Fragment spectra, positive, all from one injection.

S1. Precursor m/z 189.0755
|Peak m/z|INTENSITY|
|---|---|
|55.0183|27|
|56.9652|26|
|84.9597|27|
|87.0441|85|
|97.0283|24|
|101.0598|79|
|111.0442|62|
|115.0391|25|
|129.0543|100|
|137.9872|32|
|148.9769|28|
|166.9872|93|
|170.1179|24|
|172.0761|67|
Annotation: Precursor loses C2H4O2 to 129.0543. Low-mass fragments fit 129.0543 C6H9O3+, 115.0391 C5H7O3+, 111.0442 C6H7O2+, 101.0598 C5H9O2+, 97.0283 C5H5O2+, 87.0441 C4H7O2+, 55.0183 C3H3O+. No confident formula. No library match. RT = 0.7 min

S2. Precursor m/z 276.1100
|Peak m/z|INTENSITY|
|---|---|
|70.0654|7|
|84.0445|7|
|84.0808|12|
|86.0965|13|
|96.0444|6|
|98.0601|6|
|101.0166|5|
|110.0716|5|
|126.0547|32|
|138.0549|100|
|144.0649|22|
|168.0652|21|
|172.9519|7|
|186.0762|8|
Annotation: Low-mass fragments fit 144.0649 C6H10NO3+, 138.0549 C7H8NO2+, 126.0547 C6H8NO2+, 98.0601 C5H8NO+, 96.0444 C5H6NO+, 86.0965 C5H12N+, 84.0808 C5H10N+, 84.0445 C4H6NO+, 70.0654 C4H8N+. No confident formula. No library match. RT = 0.4 min

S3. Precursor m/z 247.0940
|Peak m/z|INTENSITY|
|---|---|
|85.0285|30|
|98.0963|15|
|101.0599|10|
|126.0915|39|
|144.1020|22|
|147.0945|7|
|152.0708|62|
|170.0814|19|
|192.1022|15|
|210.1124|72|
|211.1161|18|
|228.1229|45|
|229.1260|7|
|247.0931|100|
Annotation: The ion is C9H20KO5+. This ion alone may not settle the call. Much of the strong signal is not assigned to this ion. RT = 0.8 min

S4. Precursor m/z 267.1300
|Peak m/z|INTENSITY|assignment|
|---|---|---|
|70.0654|25|C4H8N+|
|72.0812|9|C4H10N+|
|83.0493|11|C5H7O+|
|84.0444|7|C4H6NO+|
|84.0808|27|C5H10N+|
|100.0755|10|C5H10NO+|
|101.0595|23|C5H9O2+|
|110.0713|19||
|120.0806|68|C8H10N+|
|136.0619|12||
|167.0815|25|C8H11N2O2+|
|231.1135|10||
|249.1232|20||
|267.1329|100|C11H20N2NaO4+ (precursor)|
Annotation: Ion formula probably C11H20N2NaO4+. This ion alone may not settle the call. RT = 0.4 min

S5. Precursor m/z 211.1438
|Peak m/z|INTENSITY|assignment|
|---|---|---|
|56.9453|6||
|65.0720|6||
|70.0654|6|C4H8N+|
|76.9358|6||
|105.0335|29|C7H5O+|
|112.0758|10|C6H10NO+ (loss of C5H9NO)|
|146.9955|7||
|149.0597|28||
|151.1232|13|C9H15N2+ (loss of C2H4O2)|
|165.0537|10||
|187.9168|9||
|193.0971|16||
|193.1336|64|C11H17N2O+ (loss of H2O)|
|211.1439|100|C11H19N2O2+ (precursor)|
Annotation: Ion formula probably C11H19N2O2+. RT = 1.3 min

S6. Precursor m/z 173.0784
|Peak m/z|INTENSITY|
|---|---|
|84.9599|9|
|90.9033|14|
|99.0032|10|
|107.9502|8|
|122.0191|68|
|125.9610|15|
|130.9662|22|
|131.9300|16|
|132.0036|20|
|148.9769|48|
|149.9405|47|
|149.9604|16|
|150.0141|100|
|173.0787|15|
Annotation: The ion is C6H14NaO4+. This ion alone may not settle the call. Much of the strong signal is not assigned to this ion. RT = 0.9 min

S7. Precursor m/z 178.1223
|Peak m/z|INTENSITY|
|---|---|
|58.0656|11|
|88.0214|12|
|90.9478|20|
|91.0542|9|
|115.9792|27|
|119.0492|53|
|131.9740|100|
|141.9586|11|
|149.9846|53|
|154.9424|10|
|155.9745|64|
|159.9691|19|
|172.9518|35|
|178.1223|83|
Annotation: The ion is C11H16NO+. Much of the strong signal is not assigned to this ion. RT = 1.5 min

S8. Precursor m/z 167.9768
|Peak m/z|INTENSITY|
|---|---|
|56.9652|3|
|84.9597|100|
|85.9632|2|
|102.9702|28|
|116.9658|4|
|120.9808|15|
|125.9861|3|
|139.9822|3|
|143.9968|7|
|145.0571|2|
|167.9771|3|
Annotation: Likely inorganic or metal-containing ion. RT = 1.4 min

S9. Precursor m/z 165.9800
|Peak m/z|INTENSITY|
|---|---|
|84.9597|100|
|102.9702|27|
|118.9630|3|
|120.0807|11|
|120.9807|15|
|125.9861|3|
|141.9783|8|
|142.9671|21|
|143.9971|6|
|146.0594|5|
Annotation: Likely inorganic or metal-containing ion. RT = 1.6 min

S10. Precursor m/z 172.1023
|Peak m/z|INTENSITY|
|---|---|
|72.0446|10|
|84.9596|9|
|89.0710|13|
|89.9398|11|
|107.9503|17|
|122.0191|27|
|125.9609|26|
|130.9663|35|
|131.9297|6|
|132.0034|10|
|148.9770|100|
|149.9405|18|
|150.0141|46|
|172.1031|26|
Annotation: No confident formula. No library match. RT = 1.4 min

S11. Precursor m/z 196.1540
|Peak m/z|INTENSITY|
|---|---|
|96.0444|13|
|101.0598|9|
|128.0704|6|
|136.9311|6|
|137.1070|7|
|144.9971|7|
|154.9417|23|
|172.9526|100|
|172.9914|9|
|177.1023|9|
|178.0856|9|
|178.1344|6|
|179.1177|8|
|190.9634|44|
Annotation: Low-mass fragments fit 137.1070 C8H13N2+. No confident formula. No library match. RT = 0.4 min

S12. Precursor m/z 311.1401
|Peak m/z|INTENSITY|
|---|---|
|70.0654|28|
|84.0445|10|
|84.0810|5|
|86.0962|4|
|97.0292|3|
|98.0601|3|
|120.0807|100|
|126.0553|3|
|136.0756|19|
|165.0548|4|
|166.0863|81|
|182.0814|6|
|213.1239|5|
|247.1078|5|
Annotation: Low-mass fragments fit 136.0756 C8H10NO+, 120.0807 C8H10N+, 84.0810 C5H10N+, 84.0445 C4H6NO+, 70.0654 C4H8N+. Candidate ion formulas, none certain: C18H19N2O3+ 0.13. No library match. RT = 0.5 min

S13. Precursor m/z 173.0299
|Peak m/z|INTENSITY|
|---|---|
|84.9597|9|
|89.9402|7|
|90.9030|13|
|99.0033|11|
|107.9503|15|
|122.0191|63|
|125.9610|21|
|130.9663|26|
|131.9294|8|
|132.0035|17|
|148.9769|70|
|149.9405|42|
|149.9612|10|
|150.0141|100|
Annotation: Likely inorganic or metal-containing ion. RT = 1.5 min

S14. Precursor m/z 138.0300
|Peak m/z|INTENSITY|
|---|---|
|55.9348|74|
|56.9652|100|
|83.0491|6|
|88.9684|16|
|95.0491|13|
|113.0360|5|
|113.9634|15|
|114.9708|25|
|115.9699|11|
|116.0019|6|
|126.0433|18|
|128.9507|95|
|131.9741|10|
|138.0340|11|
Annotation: Low-mass fragments fit 83.0491 C5H7O+. No confident formula. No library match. RT = 0.5 min

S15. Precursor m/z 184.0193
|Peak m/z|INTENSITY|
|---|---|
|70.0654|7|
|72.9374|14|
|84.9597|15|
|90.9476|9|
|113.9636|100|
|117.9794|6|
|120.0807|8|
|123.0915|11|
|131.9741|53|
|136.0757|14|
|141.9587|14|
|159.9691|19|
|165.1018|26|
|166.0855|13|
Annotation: No confident formula. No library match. RT = 0.5 min

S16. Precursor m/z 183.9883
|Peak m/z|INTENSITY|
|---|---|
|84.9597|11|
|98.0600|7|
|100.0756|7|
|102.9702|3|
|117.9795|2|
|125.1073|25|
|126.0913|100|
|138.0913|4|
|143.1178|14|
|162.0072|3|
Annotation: Likely inorganic or metal-containing ion. A better scan would help confirm this. RT = 0.7 min

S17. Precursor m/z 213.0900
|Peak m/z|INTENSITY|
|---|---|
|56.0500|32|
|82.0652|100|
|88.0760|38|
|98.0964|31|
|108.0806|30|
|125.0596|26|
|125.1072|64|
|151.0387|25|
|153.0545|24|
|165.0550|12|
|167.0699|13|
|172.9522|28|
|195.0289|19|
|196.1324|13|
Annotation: Ion formula probably C6H17N2O4S+. This spectrum alone may not be enough to confirm it. RT = 0.8 min

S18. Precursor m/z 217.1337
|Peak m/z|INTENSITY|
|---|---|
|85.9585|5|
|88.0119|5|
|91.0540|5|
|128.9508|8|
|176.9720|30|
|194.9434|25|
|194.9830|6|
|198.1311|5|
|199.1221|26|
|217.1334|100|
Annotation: Ion formula probably C13H17N2O+. RT = 1.6 min

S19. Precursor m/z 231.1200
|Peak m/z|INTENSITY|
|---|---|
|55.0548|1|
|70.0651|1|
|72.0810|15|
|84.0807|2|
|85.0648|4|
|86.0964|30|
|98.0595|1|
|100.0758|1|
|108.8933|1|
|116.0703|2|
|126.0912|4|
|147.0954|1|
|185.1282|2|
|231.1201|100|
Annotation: Low-mass fragments fit 126.0912 C7H12NO+, 86.0964 C5H12N+, 84.0807 C5H10N+, 72.0810 C4H10N+. No confident formula. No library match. RT = 0.7 min

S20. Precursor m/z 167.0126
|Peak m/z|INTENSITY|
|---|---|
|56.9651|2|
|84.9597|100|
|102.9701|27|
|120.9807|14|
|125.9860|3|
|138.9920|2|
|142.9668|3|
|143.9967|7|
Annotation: Likely inorganic or metal-containing ion. RT = 1.6 min

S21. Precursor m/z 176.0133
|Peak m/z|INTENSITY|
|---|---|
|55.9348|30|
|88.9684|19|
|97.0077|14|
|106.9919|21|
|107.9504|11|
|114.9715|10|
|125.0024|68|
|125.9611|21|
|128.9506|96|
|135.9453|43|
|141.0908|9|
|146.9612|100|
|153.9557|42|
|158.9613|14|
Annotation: Likely inorganic or metal-containing ion. RT = 1.1 min

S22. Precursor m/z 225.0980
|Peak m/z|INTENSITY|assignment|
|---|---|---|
|117.0235|1||
|155.9748|11||
|156.9746|2||
|162.0083|2||
|168.0769|32|C7H10N3O2+ (loss of C2H3NO)|
|174.9934|2||
|177.9569|3||
|179.0822|3||
|184.9686|2||
|200.9727|3||
|201.9746|2||
|207.0772|6||
|210.0746|3||
|225.0988|100|C9H13N4O3+ (precursor)|
Annotation: Ion formula probably C9H13N4O3+. RT = 1.5 min.
Candidates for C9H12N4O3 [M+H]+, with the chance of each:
- Theacrine, Cn1c(=O)c2c(n(C)c1=O)n(C)c(=O)n2C (0.36)
- none of these (0.64)

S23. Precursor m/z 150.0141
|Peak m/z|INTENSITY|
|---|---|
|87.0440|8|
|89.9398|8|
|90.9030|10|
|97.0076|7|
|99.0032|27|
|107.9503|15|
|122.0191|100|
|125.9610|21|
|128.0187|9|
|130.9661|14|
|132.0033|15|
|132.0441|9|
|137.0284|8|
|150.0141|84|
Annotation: Precursor loses H2O to 132.0033, CO to 122.0191. No confident formula. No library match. RT = 0.6 min

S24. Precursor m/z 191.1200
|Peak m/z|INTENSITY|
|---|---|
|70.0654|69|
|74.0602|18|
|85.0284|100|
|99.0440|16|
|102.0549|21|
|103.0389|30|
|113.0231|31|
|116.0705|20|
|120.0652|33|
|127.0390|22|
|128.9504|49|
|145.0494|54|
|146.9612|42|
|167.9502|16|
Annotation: Low-mass fragments fit 74.0602 C3H8NO+, 70.0654 C4H8N+. No confident formula. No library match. RT = 0.5 min

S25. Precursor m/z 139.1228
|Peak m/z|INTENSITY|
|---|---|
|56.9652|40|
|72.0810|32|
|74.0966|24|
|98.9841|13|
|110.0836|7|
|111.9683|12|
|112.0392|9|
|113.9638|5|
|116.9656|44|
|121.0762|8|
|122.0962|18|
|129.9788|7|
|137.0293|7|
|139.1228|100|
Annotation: The ion is C8H15N2+. RT = 0.6 min

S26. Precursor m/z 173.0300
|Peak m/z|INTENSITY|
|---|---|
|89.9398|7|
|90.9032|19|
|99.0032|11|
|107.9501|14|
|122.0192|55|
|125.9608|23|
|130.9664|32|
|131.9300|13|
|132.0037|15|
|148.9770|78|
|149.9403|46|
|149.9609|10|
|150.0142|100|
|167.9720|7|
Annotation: Likely inorganic or metal-containing ion. RT = 0.9 min

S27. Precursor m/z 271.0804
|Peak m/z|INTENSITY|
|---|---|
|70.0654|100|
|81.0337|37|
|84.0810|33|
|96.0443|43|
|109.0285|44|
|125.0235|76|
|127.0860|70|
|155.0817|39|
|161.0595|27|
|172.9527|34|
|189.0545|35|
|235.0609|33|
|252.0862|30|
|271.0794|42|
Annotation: Precursor loses C6H10O4 to 125.0235, C6H10O5 to 109.0285. Low-mass fragments fit 155.0817 C7H11N2O2+, 125.0235 C6H5O3+, 109.0285 C6H5O2+, 96.0443 C5H6NO+, 84.0810 C5H10N+, 81.0337 C5H5O+, 70.0654 C4H8N+. No confident formula. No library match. RT = 0.4 min

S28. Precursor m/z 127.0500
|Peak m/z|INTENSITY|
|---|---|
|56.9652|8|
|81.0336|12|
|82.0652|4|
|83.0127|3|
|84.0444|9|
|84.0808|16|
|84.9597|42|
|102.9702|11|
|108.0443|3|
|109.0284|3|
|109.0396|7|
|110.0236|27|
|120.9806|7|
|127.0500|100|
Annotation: The ion is C5H7N2O2+. RT = 0.4 min

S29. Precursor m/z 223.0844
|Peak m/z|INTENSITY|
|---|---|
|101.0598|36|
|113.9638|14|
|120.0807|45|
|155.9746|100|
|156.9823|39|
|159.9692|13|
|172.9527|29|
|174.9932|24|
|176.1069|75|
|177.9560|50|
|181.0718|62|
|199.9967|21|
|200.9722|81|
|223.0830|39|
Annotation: Ion formula probably C9H16KN2O2+. This ion alone may not settle the call. Much of the strong signal is not assigned to this ion. RT = 0.6 min

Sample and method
Organism or sample type: Homo sapiens
Instrument: Q Exactive
Preparation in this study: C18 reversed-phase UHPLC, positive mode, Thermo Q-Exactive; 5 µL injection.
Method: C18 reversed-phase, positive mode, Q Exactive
Time: waking
Project: SEED - - part 1 Jan 2018
